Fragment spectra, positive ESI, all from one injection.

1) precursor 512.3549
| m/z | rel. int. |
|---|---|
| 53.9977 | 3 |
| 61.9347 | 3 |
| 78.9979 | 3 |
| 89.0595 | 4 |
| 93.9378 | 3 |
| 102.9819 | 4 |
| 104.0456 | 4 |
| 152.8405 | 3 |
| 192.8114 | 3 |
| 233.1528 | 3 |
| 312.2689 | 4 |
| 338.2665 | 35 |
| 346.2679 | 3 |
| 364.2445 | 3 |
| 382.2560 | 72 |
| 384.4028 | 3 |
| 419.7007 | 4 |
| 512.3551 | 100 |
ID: Ion formula probably C26H51NNaO7+. Eluted at 21.0 min.
Fragment ions: 53.9977 C2NO+; 233.1528 C15H21O2+; 338.2665 C18H37NNaO3+ loss of C8H14O4; 364.2445 C19H35NNaO4+ loss of C7H16O3; 382.2560 C19H37NNaO5+ loss of C7H14O2; 512.3551 C26H51NNaO7+ precursor

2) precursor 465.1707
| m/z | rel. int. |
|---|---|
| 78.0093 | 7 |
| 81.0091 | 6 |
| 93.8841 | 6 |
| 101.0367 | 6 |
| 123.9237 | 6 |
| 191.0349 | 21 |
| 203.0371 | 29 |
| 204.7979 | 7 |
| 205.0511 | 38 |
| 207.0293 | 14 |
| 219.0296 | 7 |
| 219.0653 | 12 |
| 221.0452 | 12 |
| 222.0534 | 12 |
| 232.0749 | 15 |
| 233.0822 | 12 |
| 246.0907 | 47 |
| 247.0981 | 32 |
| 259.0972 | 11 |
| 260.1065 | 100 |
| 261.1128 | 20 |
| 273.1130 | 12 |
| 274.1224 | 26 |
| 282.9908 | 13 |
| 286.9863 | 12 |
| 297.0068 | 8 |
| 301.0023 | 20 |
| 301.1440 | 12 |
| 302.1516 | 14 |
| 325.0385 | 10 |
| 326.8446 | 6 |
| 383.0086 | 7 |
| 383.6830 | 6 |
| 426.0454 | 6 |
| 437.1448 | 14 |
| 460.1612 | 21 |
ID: Reads as metal adduct ion. Eluted at 22.6 min.

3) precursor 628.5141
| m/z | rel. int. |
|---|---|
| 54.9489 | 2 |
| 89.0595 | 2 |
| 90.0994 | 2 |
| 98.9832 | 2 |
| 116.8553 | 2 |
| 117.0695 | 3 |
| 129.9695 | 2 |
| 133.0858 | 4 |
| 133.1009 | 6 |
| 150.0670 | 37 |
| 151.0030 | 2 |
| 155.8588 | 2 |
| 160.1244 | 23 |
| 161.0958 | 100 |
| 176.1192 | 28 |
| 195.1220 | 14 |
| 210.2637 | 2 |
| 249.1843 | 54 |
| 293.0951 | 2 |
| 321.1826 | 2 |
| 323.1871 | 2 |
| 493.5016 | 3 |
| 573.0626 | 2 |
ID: Tentative formulas, best first: C36H70NO7+, score 0.70. Assuming C36H70NO7+: fragments: 249.1843 C16H25O2+, 195.1220 C8H19O5+, 161.0958 C11H13O+, 133.1009 C10H13+. Eluted at 23.1 min.

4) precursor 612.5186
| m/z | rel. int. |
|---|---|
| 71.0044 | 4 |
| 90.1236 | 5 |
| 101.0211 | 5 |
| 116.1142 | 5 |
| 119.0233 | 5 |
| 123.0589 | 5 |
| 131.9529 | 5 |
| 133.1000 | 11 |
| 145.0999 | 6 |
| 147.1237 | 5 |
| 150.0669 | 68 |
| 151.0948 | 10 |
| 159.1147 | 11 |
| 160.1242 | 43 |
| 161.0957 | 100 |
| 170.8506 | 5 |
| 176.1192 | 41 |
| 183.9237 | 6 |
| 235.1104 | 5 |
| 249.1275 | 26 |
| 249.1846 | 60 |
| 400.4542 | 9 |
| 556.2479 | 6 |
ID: Tentative formulas, best first: C36H70NO6+, score 0.79. Assuming C36H70NO6+: fragments: 249.1846 C16H25O2+, 161.0957 C11H13O+, 145.0999 C11H13+, 133.1000 C10H13+. Eluted at 23.2 min.

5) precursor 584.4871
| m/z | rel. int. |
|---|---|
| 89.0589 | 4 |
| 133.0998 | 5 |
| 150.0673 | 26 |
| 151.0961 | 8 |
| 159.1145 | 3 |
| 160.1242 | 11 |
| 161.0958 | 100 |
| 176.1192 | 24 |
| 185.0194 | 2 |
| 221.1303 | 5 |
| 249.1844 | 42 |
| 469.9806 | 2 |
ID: Ion formula probably C34H66NO6+. This scan alone may not settle the call. Eluted at 23.2 min.
Fragment ions: 150.0673 C9H10O2+•; 151.0961 C6H15O4+; 160.1242 C12H16+•; 161.0958 C11H13O+; 176.1192 C12H16O+•; 249.1844 C16H25O2+

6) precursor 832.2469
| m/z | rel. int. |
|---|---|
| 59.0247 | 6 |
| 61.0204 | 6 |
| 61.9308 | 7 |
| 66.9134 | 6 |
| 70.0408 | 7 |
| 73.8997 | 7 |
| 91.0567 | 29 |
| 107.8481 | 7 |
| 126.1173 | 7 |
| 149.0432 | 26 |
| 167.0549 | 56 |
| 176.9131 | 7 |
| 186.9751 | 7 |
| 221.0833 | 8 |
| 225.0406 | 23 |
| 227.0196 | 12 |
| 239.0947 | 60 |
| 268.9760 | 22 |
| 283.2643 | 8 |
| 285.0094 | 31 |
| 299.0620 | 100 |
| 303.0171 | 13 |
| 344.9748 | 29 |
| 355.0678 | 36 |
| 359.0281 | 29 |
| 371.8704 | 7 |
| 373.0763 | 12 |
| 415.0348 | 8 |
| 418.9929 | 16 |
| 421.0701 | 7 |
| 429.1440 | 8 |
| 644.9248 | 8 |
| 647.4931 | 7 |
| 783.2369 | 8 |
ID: Reads as siloxane background ion. Eluted at 23.3 min.

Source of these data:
Source given for the study: environmental samples
MS platform: Q Exactive
Preparation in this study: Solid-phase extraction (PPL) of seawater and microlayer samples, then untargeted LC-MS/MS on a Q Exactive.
Sample metadata: material: filter; extract: solid-phase extraction (PPL); setting: seaspray mesocosm
Study: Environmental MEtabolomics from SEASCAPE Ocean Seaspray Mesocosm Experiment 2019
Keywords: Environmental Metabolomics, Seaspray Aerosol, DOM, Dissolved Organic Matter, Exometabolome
